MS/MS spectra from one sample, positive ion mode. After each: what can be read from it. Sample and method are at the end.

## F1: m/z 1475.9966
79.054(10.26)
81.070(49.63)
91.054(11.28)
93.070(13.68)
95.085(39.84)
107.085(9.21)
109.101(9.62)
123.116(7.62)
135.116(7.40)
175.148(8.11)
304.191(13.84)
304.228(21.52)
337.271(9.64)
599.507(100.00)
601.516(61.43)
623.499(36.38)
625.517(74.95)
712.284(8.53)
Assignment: Tentative composition C83H145O17P2+. This ion alone may not settle the call. Some main peaks are unassigned, so the spectrum may be mixed. Elutes at 9.1 min. Energy setting: 30.

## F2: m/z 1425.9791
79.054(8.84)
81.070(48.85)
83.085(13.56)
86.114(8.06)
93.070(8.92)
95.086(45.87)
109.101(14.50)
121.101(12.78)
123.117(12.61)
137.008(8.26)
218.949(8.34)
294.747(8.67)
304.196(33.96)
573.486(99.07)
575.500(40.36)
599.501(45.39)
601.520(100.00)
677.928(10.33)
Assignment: The ion is C79H143O17P2+. Some main peaks are unassigned, so the spectrum may be mixed. Elutes at 9.1 min. Energy setting: 30.

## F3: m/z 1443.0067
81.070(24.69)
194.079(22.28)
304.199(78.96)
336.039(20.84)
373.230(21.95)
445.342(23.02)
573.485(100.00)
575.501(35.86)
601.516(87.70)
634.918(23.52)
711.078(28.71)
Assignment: The ion is C79H146NO17P2+. This scan alone may not settle the call. Some main peaks are unassigned, so the spectrum may be mixed. Elutes at 9.1 min. Energy setting: 30.

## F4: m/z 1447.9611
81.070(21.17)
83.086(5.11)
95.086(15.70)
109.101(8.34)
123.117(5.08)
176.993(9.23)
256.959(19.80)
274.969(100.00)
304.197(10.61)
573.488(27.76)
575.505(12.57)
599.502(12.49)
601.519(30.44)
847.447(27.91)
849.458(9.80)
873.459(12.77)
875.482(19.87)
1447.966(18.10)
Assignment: Tentative composition C79H142NaO17P2+. Estimated probability 0.53. Elutes at 9.1 min. Energy setting: 30.
Annotated peaks: 81.070 = C6H9+; 83.086 = C6H11+; 95.086 = C7H11+; 109.101 = C8H13+; 123.117 = C9H15+; 176.993 = C3H7NaO5P+; 256.959 = C3H8NaO8P2+; 274.969 = C3H10NaO9P2+; 1447.966 = C79H142NaO17P2+ (precursor)

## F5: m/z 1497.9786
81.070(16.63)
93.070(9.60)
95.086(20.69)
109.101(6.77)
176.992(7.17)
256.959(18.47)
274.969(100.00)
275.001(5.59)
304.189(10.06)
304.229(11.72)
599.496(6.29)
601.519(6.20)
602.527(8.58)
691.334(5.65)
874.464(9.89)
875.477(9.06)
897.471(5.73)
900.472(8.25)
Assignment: Tentative composition C83H144NaO17P2+. Estimated probability 0.55. Elutes at 9.1 min. Energy setting: 30.
Annotated peaks: 81.070 = C6H9+; 93.070 = C7H9+; 95.086 = C7H11+; 109.101 = C8H13+; 176.992 = C3H7NaO5P+; 256.959 = C3H8NaO8P2+; 274.969 = C3H10NaO9P2+

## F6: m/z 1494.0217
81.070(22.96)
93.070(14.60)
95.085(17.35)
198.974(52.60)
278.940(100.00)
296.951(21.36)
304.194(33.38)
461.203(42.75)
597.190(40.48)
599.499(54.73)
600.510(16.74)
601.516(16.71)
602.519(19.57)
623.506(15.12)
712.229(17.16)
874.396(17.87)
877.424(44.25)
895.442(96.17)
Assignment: Tentative composition C83H148NO17P2+. The selected precursor is its M+1 isotope peak. Elutes at 9.2 min. Energy setting: 30.

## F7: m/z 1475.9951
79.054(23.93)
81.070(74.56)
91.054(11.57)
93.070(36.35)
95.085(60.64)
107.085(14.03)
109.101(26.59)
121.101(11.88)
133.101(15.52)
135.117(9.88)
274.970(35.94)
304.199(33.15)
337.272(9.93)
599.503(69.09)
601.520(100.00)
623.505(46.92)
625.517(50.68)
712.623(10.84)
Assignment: Tentative composition C83H145O17P2+. This scan alone may not settle the call. Elutes at 9.2 min. Energy setting: 30.

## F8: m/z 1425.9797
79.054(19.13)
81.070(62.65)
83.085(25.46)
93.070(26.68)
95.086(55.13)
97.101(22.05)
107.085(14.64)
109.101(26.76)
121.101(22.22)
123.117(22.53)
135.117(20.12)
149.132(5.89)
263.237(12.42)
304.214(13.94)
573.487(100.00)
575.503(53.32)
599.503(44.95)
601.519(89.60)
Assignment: The ion is C79H143O17P2+. Likely class: Glycerophospholipids. Estimated probability 0.94. Elutes at 9.2 min. Energy setting: 30.
Annotated peaks: 79.054 = C6H7+; 81.070 = C6H9+; 83.085 = C6H11+; 93.070 = C7H9+; 95.086 = C7H11+; 97.101 = C7H13+; 107.085 = C8H11+; 109.101 = C8H13+; 121.101 = C9H13+; 123.117 = C9H15+; 135.117 = C10H15+; 149.132 = C11H17+; 263.237 = C18H31O+

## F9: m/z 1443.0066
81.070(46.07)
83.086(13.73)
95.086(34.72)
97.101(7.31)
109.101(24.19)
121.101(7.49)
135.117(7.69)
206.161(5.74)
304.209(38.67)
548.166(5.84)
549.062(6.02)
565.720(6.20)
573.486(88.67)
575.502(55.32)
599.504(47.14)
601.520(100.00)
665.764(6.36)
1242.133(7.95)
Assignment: The ion is C79H146NO17P2+. This scan alone may not settle the call. Some main peaks are unassigned, so the spectrum may be mixed. Elutes at 9.2 min. Energy setting: 30.

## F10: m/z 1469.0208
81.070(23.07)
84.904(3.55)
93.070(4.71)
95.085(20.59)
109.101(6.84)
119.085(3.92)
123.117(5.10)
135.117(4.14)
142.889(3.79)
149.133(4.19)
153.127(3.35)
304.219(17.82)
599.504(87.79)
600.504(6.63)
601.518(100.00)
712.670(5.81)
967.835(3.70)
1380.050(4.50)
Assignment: The ion is C81H148NO17P2+. Some main peaks are unassigned, so the spectrum may be mixed. Elutes at 9.2 min. Energy setting: 30.

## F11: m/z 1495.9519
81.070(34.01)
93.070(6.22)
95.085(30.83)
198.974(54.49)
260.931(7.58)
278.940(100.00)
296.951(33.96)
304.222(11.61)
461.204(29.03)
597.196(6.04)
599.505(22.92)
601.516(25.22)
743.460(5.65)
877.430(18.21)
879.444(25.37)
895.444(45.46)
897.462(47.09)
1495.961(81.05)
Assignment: Small ions: 95.085 C7H11+, 93.070 C7H9+, 81.070 C6H9+. Elutes at 9.2 min. Energy setting: 30.

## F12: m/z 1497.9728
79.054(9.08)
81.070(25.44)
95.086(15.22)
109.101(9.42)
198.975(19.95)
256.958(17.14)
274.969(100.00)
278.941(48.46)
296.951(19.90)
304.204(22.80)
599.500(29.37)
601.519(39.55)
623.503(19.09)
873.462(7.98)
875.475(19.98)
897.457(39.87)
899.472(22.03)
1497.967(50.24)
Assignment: Small ions: 109.101 C8H13+, 95.086 C7H11+, 81.070 C6H9+, 79.054 C6H7+. Elutes at 9.2 min. Energy setting: 30.

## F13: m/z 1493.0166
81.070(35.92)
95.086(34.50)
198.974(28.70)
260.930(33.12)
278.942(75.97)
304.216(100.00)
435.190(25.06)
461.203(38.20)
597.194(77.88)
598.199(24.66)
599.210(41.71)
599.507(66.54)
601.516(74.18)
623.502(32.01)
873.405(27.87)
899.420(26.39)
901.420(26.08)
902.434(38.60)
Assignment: Tentative composition C83H148NO17P2+. This scan alone may not settle the call. Elutes at 9.2 min. Energy setting: 30.

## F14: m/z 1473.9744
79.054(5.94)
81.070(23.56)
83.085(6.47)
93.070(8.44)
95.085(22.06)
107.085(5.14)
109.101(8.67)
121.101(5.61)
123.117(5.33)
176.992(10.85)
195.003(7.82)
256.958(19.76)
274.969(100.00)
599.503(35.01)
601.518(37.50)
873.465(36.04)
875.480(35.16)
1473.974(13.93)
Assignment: Likely the lipid CL 72:7 (C81H144O17P2, [M+Na]+). Estimated probability 0.74. Elutes at 9.2 min. Energy setting: 30.
Annotated peaks: 79.054 = C6H7+; 81.070 = C6H9+; 83.085 = C6H11+; 93.070 = C7H9+; 95.085 = C7H11+; 107.085 = C8H11+; 109.101 = C8H13+; 121.101 = C9H13+; 123.117 = C9H15+; 176.992 = C3H7NaO5P+; 195.003 = C3H9NaO6P+; 256.958 = C3H8NaO8P2+; 274.969 = C3H10NaO9P2+; 1473.974 = C81H144NaO17P2+ (precursor)

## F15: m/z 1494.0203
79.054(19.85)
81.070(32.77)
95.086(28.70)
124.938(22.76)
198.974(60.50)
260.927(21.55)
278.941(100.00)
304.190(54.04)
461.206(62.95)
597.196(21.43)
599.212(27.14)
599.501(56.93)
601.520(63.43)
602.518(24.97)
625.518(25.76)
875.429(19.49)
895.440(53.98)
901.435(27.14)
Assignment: Tentative composition C83H148NO17P2+. The selected precursor is its M+1 isotope peak. Estimated probability 0.73. Elutes at 9.2 min. Energy setting: 30.

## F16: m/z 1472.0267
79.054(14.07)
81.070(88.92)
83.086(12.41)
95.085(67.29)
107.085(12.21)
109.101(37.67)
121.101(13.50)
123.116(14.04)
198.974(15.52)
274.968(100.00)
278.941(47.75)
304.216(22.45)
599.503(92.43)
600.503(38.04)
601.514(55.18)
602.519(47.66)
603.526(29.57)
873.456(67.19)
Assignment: Small ions: 123.116 C9H15+, 121.101 C9H13+, 109.101 C8H13+, 107.085 C8H11+, 95.085 C7H11+, 83.086 C6H11+, 81.070 C6H9+, 79.054 C6H7+. Elutes at 9.2 min. Energy setting: 30.

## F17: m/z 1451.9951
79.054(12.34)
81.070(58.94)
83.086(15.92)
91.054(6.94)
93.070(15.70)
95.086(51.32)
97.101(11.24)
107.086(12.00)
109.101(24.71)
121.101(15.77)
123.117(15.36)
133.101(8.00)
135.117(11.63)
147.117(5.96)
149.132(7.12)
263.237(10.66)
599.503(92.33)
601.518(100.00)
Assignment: Tentative composition C81H145O17P2+. Estimated probability 0.80. Elutes at 9.2 min. Energy setting: 30.
Annotated peaks: 79.054 = C6H7+; 81.070 = C6H9+; 83.086 = C6H11+; 91.054 = C7H7+; 93.070 = C7H9+; 95.086 = C7H11+; 97.101 = C7H13+; 107.086 = C8H11+; 109.101 = C8H13+; 121.101 = C9H13+; 123.117 = C9H15+; 133.101 = C10H13+; 135.117 = C10H15+; 147.117 = C11H15+; 149.132 = C11H17+; 263.237 = C18H31O+

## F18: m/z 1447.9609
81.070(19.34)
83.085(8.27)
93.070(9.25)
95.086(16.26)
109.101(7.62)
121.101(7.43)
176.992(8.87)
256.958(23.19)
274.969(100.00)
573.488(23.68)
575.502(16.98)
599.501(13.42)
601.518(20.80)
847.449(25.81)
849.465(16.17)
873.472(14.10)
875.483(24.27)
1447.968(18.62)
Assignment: Tentative composition C79H142NaO17P2+. Estimated probability 0.53. Elutes at 9.2 min. Energy setting: 30.
Annotated peaks: 81.070 = C6H9+; 83.085 = C6H11+; 93.070 = C7H9+; 95.086 = C7H11+; 109.101 = C8H13+; 121.101 = C9H13+; 176.992 = C3H7NaO5P+; 256.958 = C3H8NaO8P2+; 274.969 = C3H10NaO9P2+; 1447.968 = C79H142NaO17P2+ (precursor)

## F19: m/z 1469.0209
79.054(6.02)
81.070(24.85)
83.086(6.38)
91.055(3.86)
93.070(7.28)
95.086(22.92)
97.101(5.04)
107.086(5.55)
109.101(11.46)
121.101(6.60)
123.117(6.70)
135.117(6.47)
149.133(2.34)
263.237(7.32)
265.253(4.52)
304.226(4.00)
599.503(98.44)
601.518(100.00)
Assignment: The ion is C81H148NO17P2+. Some main peaks are unassigned, so the spectrum may be mixed. Elutes at 9.2 min. Energy setting: 30.

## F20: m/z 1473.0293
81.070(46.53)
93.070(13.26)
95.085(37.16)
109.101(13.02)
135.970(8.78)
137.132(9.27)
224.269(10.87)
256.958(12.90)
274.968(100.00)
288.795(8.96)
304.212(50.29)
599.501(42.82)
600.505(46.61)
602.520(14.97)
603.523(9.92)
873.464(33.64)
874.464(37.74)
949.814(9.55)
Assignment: Small ions: 137.132 C10H17+, 109.101 C8H13+, 95.085 C7H11+, 93.070 C7H9+, 81.070 C6H9+. Elutes at 9.2 min. Energy setting: 30.

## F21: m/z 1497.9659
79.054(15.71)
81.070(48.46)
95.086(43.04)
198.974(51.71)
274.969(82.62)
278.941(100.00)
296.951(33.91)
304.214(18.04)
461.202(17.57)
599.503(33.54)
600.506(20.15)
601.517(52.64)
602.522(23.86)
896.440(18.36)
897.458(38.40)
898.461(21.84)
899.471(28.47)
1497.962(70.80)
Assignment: Small ions: 95.086 C7H11+, 81.070 C6H9+, 79.054 C6H7+. Elutes at 9.2 min. Energy setting: 30.

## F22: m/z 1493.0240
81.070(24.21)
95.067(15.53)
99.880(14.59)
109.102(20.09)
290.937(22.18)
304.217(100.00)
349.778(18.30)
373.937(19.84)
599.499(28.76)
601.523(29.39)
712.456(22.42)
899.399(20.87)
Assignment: Likely the lipid CL 74:9 (C83H144O17P2, [M+NH4]+). Estimated probability 0.74. Elutes at 9.2 min. Energy setting: 30.
Annotated peaks: 81.070 = C6H9+; 109.102 = C8H13+; 290.937 = C4H4O13P+

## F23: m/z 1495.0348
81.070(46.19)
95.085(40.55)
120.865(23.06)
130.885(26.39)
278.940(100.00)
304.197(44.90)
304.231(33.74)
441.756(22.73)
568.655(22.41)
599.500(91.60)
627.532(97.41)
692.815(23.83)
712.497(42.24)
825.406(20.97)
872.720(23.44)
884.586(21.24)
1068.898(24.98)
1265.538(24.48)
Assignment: Tentative composition C83H150NO17P2+. Some main peaks are unassigned, so the spectrum may be mixed. Elutes at 9.2 min. Energy setting: 30.

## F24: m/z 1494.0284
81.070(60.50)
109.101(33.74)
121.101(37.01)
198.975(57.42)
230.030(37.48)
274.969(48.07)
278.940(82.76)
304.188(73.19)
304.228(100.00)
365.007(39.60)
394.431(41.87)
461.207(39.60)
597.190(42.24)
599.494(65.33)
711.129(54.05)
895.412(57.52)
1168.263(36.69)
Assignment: Tentative composition C83H148NO17P2+. The selected precursor is its M+1 isotope peak. Estimated probability 0.74. Elutes at 9.2 min. Energy setting: 30.

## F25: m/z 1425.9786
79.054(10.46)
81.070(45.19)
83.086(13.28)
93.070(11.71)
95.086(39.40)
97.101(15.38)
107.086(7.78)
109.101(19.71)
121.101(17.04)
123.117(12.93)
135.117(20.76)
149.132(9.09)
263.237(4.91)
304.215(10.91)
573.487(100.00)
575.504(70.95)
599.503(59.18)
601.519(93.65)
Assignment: The ion is C79H143O17P2+. Some main peaks are unassigned, so the spectrum may be mixed. Elutes at 9.2 min. Energy setting: 30.

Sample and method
Species: Homo sapiens
MS platform: Thermo Q Exactive HF hybrid Orbitrap
Material: iPSC-derived cardiomyocytes
Treatment: fatty acid supplementation
Time: 6 days
Genotype: HADHA mutant
Method: reversed phase C18, positive mode
Mass range: highmz
Dataset: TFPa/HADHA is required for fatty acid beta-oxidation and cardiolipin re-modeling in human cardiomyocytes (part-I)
